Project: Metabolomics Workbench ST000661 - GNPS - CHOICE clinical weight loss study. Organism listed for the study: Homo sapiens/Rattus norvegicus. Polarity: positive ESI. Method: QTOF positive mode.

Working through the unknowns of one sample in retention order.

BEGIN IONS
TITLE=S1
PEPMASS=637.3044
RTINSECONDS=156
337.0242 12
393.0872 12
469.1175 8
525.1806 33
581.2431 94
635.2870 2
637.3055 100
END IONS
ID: Tentative composition C33H51O8P2+. This ion alone may not settle the call.
Assigned peaks: 637.3055 C33H51O8P2+ (precursor); 581.2431 C29H43O8P2+ (loss of C4H8); 525.1806 C25H35O8P2+; 469.1175 C21H27O8P2+; 393.0872 C15H23O8P2+; 337.0242 C11H15O8P2+

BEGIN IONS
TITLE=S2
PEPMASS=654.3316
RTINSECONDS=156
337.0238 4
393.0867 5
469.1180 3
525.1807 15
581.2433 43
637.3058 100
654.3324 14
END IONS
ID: Tentatively CC(C)(C)c1ccc(OP2(=O)OCC3(CO2)COP(=O)(Oc2ccc(C(C)(C)C)cc2C(C)(C)C)OC3)c(C(C)(C)C)c1 (C33H50O8P2, [M+NH4]+).
Assigned peaks: 654.3324 C33H54NO8P2+ (precursor); 637.3058 C33H51O8P2+ (loss of NH3); 581.2433 C29H43O8P2+ (loss of C4H11N); 525.1807 C25H35O8P2+; 393.0867 C15H23O8P2+
Candidates for C33H50O8P2 [M+NH4]+, with the chance of each: CC(C)(C)c1ccc(OP2(=O)OCC3(CO2)COP(=O)(Oc2ccc(C(C)(C)C)cc2C(C)(C)C)OC3)c(C(C)(C)C)c1: 0.63; not listed: 0.37

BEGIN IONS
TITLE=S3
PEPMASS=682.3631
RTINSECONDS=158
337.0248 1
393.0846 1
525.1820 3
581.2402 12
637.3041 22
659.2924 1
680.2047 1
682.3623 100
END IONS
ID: Precursor loses C2H7N to 637.3041. Candidate ion formulas, none certain: C35H56NO10S+ (85% of fragment height).

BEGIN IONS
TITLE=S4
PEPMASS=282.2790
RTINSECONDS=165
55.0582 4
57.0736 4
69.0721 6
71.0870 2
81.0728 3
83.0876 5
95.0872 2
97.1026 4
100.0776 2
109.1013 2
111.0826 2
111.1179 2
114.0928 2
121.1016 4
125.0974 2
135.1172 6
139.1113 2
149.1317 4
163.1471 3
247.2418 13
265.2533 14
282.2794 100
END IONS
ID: Likely the lipid FA 18:1 amide (C18H35NO, [M+H]+). A better scan would help confirm this.
Assigned peaks: 282.2794 C18H36NO+ (precursor); 265.2533 C18H33O+ (loss of NH3); 247.2418 C18H31+ (loss of H2O + NH3); 149.1317 C11H17+; 139.1113 C9H15O+; 135.1172 C10H15+; 121.1016 C9H13+; 111.1179 C8H15+; 109.1013 C8H13+

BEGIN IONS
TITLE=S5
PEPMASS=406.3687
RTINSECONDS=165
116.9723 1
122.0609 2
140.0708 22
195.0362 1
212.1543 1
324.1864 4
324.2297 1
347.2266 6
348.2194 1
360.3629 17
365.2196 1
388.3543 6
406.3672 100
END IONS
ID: Precursor loses CH2O2 to 360.3629. Candidate ion formulas, none certain: C26H48NO2+ (45% of fragment height). Top candidate: [M+H]+ of C26H47NO2. Assuming C26H48NO2+: peaks explained: 360.3629 C25H46N+, 140.0708 C7H10NO2+, 122.0609 C7H8NO+.

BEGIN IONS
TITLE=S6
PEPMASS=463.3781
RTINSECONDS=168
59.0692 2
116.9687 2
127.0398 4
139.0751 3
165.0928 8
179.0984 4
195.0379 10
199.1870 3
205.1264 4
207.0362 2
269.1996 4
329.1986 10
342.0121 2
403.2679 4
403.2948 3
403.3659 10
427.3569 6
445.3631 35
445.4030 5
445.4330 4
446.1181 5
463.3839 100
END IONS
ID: Precursor loses 2 H2O to 427.3569. Small ions: 127.0398 C6H7O3+.

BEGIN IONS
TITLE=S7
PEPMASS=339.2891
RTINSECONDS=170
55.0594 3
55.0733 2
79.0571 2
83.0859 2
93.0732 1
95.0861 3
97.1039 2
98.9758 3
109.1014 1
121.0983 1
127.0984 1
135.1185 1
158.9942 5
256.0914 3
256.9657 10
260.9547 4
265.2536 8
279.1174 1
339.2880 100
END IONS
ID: Tentative composition C21H39O3+. Possibly formed in the source.

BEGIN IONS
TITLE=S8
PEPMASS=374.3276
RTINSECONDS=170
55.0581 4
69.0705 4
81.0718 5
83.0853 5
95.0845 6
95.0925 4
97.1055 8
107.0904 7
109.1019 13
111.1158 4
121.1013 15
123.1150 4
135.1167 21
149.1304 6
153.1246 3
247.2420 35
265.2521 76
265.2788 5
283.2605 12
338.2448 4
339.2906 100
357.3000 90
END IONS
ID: Likely the lipid MG 18:1 (C21H40O4, [M+NH4]+).
Assigned peaks: 357.3000 C21H41O4+ (loss of NH3); 339.2906 C21H39O3+ (loss of H2O + NH3); 265.2521 C18H33O+; 247.2420 C18H31+; 135.1167 C10H15+; 121.1013 C9H13+; 109.1019 C8H13+; 83.0853 C6H11+

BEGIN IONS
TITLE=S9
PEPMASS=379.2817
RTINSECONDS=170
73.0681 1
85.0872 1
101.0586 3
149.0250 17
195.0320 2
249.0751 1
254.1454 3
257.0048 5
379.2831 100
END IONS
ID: The ion is C21H40NaO4+. This ion alone may not settle the call.

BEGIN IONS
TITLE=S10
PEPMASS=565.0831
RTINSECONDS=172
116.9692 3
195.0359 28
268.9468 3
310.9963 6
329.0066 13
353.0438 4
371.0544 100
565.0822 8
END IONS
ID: Candidate ion formulas, none certain: C16H27N2O16P2+ (94% of fragment height).

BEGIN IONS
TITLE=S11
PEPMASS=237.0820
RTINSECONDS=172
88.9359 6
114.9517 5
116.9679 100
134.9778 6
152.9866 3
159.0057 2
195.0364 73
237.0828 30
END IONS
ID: Reads as calcium adduct ion (CaC8H21O3S+).

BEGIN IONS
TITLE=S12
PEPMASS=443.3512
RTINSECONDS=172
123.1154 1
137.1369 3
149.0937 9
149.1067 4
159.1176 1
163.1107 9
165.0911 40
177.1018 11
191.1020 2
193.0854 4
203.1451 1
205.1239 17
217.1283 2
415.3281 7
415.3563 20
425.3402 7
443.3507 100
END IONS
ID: Tentative composition C29H47O3+. Class: Prenol lipids.
Assigned peaks: 443.3507 C29H47O3+ (precursor); 425.3402 C29H45O2+ (loss of H2O); 415.3563 C28H47O2+ (loss of CO); 193.0854 C11H13O3+; 165.0911 C10H13O2+

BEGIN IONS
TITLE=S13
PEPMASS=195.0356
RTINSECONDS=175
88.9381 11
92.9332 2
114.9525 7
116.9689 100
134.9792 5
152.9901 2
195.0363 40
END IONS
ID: Reads as inorganic or metal-containing ion.

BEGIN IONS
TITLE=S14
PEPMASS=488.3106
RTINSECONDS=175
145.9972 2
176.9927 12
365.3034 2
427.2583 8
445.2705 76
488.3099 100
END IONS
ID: Likely the lipid LPE O-18:1 (C23H48NO6P, [M+Na]+).
Assigned peaks: 488.3099 C23H48NNaO6P+ (precursor); 445.2705 C21H43NaO6P+ (loss of C2H5N); 427.2583 C21H41NaO5P+ (loss of C2H7NO); 176.9927 C3H7NaO5P+

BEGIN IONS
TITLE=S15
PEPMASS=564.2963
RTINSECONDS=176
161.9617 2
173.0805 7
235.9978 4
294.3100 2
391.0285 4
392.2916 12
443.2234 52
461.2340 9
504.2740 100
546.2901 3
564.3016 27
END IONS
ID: Precursor loses C2H4O2 to 504.2740. Candidate ion formulas, none certain: C33H42NO7+ (73% of fragment height); C28H47NNaO7S+ (74% of fragment height). Assuming C33H42NO7+: peaks explained: 504.2740 C31H38NO5+, 461.2340 C29H33O5+, 443.2234 C29H31O4+, 173.0805 C8H13O4+.

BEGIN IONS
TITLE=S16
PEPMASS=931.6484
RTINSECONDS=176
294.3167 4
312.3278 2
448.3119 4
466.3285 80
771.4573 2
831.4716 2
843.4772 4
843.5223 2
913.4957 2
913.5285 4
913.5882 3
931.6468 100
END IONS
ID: A weak lead: LPE O-18:1, C23H48NO6P, [2M+H]+. This ion alone may not settle the call.
Assigned peaks: 931.6468 C46H97N2O12P2+ (precursor); 466.3285 C23H49NO6P+; 294.3167 C20H40N+

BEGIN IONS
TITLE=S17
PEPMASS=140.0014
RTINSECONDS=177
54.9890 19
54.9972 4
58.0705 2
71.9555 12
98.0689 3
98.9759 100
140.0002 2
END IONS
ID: Reads as inorganic or metal-containing ion.

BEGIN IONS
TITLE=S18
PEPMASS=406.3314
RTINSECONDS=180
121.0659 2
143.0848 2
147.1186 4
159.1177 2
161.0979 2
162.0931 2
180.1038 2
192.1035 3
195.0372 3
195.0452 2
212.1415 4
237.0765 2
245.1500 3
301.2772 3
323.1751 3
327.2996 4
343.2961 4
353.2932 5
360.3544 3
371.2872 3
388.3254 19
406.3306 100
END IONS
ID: C25H44NO3+; most likely C25H43NO3 as [M+H]+. No structure assigned.

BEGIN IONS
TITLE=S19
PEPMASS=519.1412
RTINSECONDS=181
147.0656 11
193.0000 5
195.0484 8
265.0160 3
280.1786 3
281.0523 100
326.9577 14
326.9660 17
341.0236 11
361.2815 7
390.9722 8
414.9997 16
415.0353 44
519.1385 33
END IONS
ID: Reads as siloxane background ion.

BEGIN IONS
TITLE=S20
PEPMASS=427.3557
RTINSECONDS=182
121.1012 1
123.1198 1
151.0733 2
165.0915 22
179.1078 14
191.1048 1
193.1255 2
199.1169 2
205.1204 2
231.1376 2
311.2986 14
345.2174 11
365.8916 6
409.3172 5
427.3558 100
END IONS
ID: Tentative composition C29H47O2+. A better scan would help confirm this.

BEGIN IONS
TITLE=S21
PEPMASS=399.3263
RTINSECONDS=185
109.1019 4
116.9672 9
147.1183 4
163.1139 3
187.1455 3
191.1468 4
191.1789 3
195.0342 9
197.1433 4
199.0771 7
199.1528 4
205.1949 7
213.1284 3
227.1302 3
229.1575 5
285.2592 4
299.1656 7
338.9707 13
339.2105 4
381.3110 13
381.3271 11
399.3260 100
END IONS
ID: Tentative composition C27H43O2+.

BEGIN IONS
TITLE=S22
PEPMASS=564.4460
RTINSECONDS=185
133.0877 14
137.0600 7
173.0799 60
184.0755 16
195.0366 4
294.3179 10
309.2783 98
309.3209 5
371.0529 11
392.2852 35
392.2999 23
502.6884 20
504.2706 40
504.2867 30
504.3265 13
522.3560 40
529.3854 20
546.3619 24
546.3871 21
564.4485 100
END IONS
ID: Tentative composition C30H62NO8+. A better scan would help confirm this.
